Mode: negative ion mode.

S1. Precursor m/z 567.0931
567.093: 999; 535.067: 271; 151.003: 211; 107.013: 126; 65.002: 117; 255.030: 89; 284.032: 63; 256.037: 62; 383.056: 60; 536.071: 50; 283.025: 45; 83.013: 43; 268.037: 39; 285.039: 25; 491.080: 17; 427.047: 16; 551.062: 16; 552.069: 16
C31H19O11-; most likely C31H20O11 as [M-H]-. No structure assigned. Energy setting: 27.5.

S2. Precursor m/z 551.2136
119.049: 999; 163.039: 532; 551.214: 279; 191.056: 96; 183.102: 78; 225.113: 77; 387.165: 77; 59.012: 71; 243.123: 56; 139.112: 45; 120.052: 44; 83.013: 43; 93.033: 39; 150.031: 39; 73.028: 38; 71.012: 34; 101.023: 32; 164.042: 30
Formula candidates: C28H31N4O8- 0.08. Energy setting: 27.5.

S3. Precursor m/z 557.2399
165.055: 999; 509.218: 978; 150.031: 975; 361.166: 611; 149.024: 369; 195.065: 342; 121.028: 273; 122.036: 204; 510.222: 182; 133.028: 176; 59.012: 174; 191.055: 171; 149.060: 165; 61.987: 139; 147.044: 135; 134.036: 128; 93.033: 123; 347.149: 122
Low-mass fragments fit 150.031 C6H4N3O2-, 122.036 C5H4N3O-. Energy setting: 27.5.

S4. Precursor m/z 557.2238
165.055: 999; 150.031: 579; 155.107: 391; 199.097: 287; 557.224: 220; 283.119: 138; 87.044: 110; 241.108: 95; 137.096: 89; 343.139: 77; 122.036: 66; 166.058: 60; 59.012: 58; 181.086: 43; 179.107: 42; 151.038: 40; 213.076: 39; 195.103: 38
Low-mass fragments fit 150.031 C6H4N3O2-, 122.036 C5H4N3O-. Energy setting: 27.5.

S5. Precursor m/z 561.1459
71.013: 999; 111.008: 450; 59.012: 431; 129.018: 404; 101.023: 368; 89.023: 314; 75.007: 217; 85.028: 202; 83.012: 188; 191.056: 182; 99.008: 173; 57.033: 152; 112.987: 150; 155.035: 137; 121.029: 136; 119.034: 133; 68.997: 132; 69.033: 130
Best ion formula, uncertain: C30H27Cl2N4O3-. Estimated probability 0.59. Energy setting: 27.5.
Fragment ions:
  m/z 111.008 C3HN3O2-•
  m/z 129.018 C3H3N3O3-•

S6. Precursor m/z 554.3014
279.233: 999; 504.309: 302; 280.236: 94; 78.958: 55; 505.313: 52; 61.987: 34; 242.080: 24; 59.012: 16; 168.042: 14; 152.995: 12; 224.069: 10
Likely the lipid LPC 18:2 (C26H50NO7P, [M+Cl]-). Estimated probability 0.71. Energy setting: 27.5.
Fragment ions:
  m/z 279.233 C18H31O2-

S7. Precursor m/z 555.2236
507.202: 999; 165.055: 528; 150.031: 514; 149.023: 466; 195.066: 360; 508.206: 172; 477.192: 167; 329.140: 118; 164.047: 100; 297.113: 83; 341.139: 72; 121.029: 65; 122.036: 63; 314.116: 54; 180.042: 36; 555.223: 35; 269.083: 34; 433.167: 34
Low-mass fragments fit 150.031 C6H4N3O2-, 122.036 C5H4N3O-. Energy setting: 27.5.

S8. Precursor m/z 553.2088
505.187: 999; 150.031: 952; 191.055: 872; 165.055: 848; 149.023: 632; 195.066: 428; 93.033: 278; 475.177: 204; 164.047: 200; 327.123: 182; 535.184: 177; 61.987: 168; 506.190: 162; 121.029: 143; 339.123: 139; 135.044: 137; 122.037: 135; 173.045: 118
Low-mass fragments fit 150.031 C6H4N3O2-, 122.037 C5H4N3O-. Energy setting: 27.5.

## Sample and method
Study organism: Lonicera japonica
MS platform: Q Exactive
Study: Reference metabolome of Lonicera japonica, several tissues, redundant spectra removed
